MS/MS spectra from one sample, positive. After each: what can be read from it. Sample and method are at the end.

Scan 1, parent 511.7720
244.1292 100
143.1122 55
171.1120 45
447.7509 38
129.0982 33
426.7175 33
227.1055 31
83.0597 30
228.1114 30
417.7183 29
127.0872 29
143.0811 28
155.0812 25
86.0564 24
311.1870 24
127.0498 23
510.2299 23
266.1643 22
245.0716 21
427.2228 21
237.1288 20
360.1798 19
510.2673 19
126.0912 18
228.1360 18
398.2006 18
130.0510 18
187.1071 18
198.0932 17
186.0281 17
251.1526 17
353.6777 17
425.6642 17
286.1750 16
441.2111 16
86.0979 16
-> Low-mass fragments fit 127.0872 C6H11N2O+, 83.0597 C4H7N2+. No confident formula. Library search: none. Retention 1.8 min.

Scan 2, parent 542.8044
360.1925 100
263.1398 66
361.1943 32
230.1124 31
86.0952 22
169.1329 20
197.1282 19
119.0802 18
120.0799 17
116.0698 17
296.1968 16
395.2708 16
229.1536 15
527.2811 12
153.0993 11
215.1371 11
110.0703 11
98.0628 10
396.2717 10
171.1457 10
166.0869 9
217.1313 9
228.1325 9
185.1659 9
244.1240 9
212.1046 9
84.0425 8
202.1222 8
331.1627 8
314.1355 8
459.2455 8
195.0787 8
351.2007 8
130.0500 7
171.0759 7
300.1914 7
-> Low-mass fragments fit 130.0500 C5H8NO3+, 119.0802 C4H11N2O2+, 116.0698 C5H10NO2+, 86.0952 C5H12N+. Commonly read as 86.0952 (leucine or isoleucine immonium), though other structures fit. No confident formula. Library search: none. Retention 2.8 min.

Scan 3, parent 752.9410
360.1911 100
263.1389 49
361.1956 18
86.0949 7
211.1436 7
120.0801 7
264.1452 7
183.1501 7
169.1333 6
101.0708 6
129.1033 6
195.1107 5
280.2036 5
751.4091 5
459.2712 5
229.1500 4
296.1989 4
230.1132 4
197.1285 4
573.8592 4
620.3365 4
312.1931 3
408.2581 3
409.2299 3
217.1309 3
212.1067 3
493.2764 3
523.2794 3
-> Low-mass fragments fit 101.0708 C4H9N2O+. No confident formula. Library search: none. Retention 2.9 min.

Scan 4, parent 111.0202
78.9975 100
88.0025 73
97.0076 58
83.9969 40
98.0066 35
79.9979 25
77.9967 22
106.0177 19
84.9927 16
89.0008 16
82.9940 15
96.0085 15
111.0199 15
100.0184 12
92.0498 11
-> Low-mass fragments fit 96.0085 C4H2NO2+. No confident formula. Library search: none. Retention 6.3 min.

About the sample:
Study organism: Homo sapiens
Acquired on: maXis
Study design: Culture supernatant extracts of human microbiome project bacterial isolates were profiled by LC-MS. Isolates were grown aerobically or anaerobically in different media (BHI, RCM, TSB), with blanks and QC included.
Strain: Rothia mucilaginosa CC87LB
Extract: SPE, 100% methanol elution
Medium: reinforced clostridial medium
Setting: aerobic
Method: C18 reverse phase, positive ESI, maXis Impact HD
Material: culture supernatant
Project: HMP cultures full set
Tags: bacteria, cultures, gut
